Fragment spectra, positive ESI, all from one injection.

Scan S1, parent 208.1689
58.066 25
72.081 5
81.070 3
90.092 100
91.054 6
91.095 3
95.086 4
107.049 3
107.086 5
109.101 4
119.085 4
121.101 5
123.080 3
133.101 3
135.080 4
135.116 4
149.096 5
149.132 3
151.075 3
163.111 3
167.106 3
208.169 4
Best ion formula, uncertain: C13H22NO+. The call may need more than this one scan. RT = 716 s.
Peak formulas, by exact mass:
208.169 C13H22NO+ (precursor)
149.096 C10H13O+
107.086 C8H11+
95.086 C7H11+
91.054 C7H7+
90.092 C4H12NO+
72.081 C4H10N+
58.066 C3H8N+

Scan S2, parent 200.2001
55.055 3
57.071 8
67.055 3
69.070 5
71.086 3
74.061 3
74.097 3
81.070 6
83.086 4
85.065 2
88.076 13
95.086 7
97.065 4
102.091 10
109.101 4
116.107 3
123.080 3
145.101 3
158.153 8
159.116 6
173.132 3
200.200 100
Likely formula C12H25NO ([M+H]+, ion C12H26NO+). RT = 717 s.
Peak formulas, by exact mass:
200.200 C12H26NO+ (precursor)
116.107 C6H14NO+
109.101 C8H13+
102.091 C5H12NO+
97.065 C6H9O+
95.086 C7H11+
88.076 C4H10NO+
85.065 C5H9O+
83.086 C6H11+
81.070 C6H9+
74.097 C4H12N+
74.061 C3H8NO+
71.086 C5H11+
69.070 C5H9+
67.055 C5H7+
57.071 C4H9+
55.055 C4H7+

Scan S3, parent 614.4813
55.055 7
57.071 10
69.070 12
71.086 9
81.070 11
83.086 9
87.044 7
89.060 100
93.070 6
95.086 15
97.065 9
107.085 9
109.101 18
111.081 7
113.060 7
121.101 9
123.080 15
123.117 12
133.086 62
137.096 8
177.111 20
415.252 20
Best ion formula, uncertain: C31H68NO10+. A better scan would help confirm this. RT = 710 s.
Peak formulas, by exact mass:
137.096 C9H13O+
123.117 C9H15+
113.060 C6H9O2+
111.081 C7H11O+
109.101 C8H13+
107.085 C8H11+
97.065 C6H9O+
95.086 C7H11+
93.070 C7H9+
89.060 C4H9O2+
87.044 C4H7O2+
83.086 C6H11+
81.070 C6H9+
71.086 C5H11+
69.070 C5H9+
57.071 C4H9+
55.055 C4H7+
Structure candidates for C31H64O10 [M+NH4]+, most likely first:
CCCCCCCCCCCCCOCCOCCOCCOCCOCCOCCOCCOCCOCCO (34%)
not listed (66%)

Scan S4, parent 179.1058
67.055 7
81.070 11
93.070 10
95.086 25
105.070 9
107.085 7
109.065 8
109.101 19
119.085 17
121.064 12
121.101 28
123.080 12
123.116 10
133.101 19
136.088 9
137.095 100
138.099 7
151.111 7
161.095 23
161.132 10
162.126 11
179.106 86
Likely formula C11H14O2 ([M+H]+, ion C11H15O2+). RT = 711 s.
Peak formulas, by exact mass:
179.106 C11H15O2+ (precursor)
123.116 C9H15+
121.064 C8H9O+
119.085 C9H11+
109.101 C8H13+
109.065 C7H9O+
107.085 C8H11+
105.070 C8H9+
95.086 C7H11+
93.070 C7H9+
81.070 C6H9+
67.055 C5H7+
Structure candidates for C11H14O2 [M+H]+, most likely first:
3-acetyl-2,4,4-trimethylcyclohexa-2,5-dien-1-one, CC(=O)C1=C(C)C(=O)C=CC1(C)C (16%)
2,6-dimethyl-6-(2-oxopropyl)cyclohexa-2,4-dien-1-one, CC(=O)CC1(C)C=CC=C(C)C1=O (10%)
5-acetyl-4,6,6-trimethylcyclohexa-2,4-dien-1-one, CC(=O)C1=C(C)C=CC(=O)C1(C)C (7%)
not listed (67%)

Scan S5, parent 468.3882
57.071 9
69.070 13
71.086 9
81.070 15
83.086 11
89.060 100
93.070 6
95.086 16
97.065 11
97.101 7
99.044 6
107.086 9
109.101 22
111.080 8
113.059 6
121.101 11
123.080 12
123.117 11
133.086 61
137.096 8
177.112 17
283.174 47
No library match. No confident formula. By mass alone: 123.117 C9H15+, 111.080 C7H11O+, 109.101 C8H13+, 107.086 C8H11+, 99.044 C5H7O2+, 97.101 C7H13+, 97.065 C6H9O+, 95.086 C7H11+, 93.070 C7H9+, 89.060 C4H9O2+, 83.086 C6H11+, 81.070 C6H9+, 71.086 C5H11+, 69.070 C5H9+, 57.071 C4H9+. RT = 718 s

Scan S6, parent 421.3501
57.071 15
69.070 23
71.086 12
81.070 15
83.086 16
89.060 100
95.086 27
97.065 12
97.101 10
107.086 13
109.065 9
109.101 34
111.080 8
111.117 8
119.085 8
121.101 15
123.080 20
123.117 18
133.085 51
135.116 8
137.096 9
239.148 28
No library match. No confident formula. By mass alone: 119.085 C9H11+, 111.117 C8H15+, 111.080 C7H11O+, 109.101 C8H13+, 109.065 C7H9O+, 107.086 C8H11+, 97.101 C7H13+, 97.065 C6H9O+, 95.086 C7H11+, 89.060 C4H9O2+, 83.086 C6H11+, 81.070 C6H9+, 71.086 C5H11+, 69.070 C5H9+, 57.071 C4H9+. RT = 716 s

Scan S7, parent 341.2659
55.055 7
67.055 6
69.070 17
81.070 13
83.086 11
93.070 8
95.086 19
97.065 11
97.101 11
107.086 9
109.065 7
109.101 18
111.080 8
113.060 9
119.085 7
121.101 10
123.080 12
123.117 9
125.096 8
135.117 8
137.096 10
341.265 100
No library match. No confident formula. By mass alone: 123.117 C9H15+, 113.060 C6H9O2+, 111.080 C7H11O+, 109.101 C8H13+, 109.065 C7H9O+, 107.086 C8H11+, 97.101 C7H13+, 97.065 C6H9O+, 95.086 C7H11+, 93.070 C7H9+, 83.086 C6H11+, 81.070 C6H9+, 69.070 C5H9+, 67.055 C5H7+, 55.055 C4H7+. RT = 718 s

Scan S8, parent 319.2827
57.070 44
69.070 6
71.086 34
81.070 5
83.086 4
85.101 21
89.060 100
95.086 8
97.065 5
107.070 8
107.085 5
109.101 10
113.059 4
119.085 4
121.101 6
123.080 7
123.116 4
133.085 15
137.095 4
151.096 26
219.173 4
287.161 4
[M+H]+ of C18H38O4; probably Triethylene Glycol Monododecyl Ether, CCCCCCCCCCCCOCCOCCOCCO or a near isomer. RT = 715 s.
Peak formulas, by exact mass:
123.116 C9H15+
113.059 C6H9O2+
109.101 C8H13+
107.085 C8H11+
107.070 C4H11O3+
97.065 C6H9O+
95.086 C7H11+
85.101 C6H13+
81.070 C6H9+
71.086 C5H11+
69.070 C5H9+
57.070 C4H9+
Structure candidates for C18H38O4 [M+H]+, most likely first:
Triethylene Glycol Monododecyl Ether, CCCCCCCCCCCCOCCOCCOCCO (78%)
not listed (22%)

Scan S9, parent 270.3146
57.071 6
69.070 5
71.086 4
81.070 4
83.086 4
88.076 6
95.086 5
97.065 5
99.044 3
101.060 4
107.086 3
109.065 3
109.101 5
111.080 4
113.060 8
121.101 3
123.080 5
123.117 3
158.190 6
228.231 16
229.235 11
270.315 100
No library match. No confident formula. By mass alone: 71.086 C5H11+, 69.070 C5H9+, 57.071 C4H9+. RT = 716 s

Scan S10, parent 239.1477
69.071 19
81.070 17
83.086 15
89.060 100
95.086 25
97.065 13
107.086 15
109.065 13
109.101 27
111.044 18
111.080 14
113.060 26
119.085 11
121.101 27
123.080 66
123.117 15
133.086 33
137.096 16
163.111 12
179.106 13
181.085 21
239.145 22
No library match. No confident formula. By mass alone: 123.117 C9H15+, 119.085 C9H11+, 111.080 C7H11O+, 109.101 C8H13+, 109.065 C7H9O+, 107.086 C8H11+, 97.065 C6H9O+, 95.086 C7H11+, 89.060 C4H9O2+, 83.086 C6H11+, 81.070 C6H9+, 69.071 C5H9+. RT = 712 s

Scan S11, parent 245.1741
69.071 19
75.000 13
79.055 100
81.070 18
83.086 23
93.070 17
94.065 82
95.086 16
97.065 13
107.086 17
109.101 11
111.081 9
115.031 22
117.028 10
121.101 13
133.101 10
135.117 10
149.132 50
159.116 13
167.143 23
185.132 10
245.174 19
Likely formula C13H24O4 ([M+H]+, ion C13H25O4+). A better scan would help confirm this. RT = 714 s.
Peak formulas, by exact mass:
245.174 C13H25O4+ (precursor)
167.143 C11H19O+
159.116 C12H15+
149.132 C11H17+
135.117 C10H15+
111.081 C7H11O+
109.101 C8H13+
107.086 C8H11+
97.065 C6H9O+
95.086 C7H11+
93.070 C7H9+
83.086 C6H11+
81.070 C6H9+
79.055 C6H7+
69.071 C5H9+
Structure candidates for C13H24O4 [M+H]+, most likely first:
12-methoxy-12-oxododecanoic acid, COC(=O)CCCCCCCCCCC(=O)O (11%)
not listed (89%)

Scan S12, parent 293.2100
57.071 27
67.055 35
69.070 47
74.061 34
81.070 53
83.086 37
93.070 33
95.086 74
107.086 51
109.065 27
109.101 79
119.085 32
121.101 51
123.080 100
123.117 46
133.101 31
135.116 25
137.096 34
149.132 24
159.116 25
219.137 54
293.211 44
Best ion formula, uncertain: C18H29O3+. RT = 717 s.
Peak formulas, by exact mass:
293.211 C18H29O3+ (precursor)
159.116 C12H15+
149.132 C11H17+
137.096 C9H13O+
135.116 C10H15+
123.117 C9H15+
119.085 C9H11+
109.101 C8H13+
109.065 C7H9O+
107.086 C8H11+
95.086 C7H11+
93.070 C7H9+
83.086 C6H11+
81.070 C6H9+
69.070 C5H9+
67.055 C5H7+
57.071 C4H9+

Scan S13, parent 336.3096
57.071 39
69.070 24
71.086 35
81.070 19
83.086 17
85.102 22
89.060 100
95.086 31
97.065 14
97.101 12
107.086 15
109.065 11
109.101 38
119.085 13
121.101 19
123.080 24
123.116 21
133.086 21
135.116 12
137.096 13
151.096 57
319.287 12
[M+NH4]+ of C18H38O4; probably Triethylene Glycol Monododecyl Ether, CCCCCCCCCCCCOCCOCCOCCO or a near isomer. RT = 716 s.
Peak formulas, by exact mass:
137.096 C9H13O+
135.116 C10H15+
123.116 C9H15+
119.085 C9H11+
109.101 C8H13+
109.065 C7H9O+
107.086 C8H11+
97.101 C7H13+
97.065 C6H9O+
95.086 C7H11+
85.102 C6H13+
83.086 C6H11+
81.070 C6H9+
71.086 C5H11+
69.070 C5H9+
57.071 C4H9+
Structure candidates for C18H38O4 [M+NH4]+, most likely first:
Triethylene Glycol Monododecyl Ether, CCCCCCCCCCCCOCCOCCOCCO (46%)
not listed (54%)

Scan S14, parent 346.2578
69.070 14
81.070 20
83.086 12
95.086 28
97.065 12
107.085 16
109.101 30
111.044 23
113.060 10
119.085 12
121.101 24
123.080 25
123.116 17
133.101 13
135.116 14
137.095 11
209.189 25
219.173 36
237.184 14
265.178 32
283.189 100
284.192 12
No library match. No confident formula. By mass alone: 109.101 C8H13+, 107.085 C8H11+, 97.065 C6H9O+, 95.086 C7H11+, 83.086 C6H11+, 81.070 C6H9+, 69.070 C5H9+. RT = 715 s

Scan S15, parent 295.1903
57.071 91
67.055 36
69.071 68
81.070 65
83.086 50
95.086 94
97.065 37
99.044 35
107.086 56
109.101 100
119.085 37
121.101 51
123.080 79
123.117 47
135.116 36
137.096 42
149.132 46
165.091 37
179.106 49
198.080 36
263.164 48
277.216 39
Likely formula C17H26O4 ([M+H]+, ion C17H27O4+). RT = 714 s.
Peak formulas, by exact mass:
165.091 C10H13O2+
149.132 C11H17+
137.096 C9H13O+
135.116 C10H15+
123.117 C9H15+
119.085 C9H11+
109.101 C8H13+
107.086 C8H11+
99.044 C5H7O2+
97.065 C6H9O+
95.086 C7H11+
83.086 C6H11+
81.070 C6H9+
69.071 C5H9+
67.055 C5H7+
57.071 C4H9+

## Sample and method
Listed for the study as a whole: Synechococcus, environmental samples
Instrument: Q Exactive
Method: Pos mode, MS2
Project: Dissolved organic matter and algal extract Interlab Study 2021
Keywords: Marine water, Phytoplankton
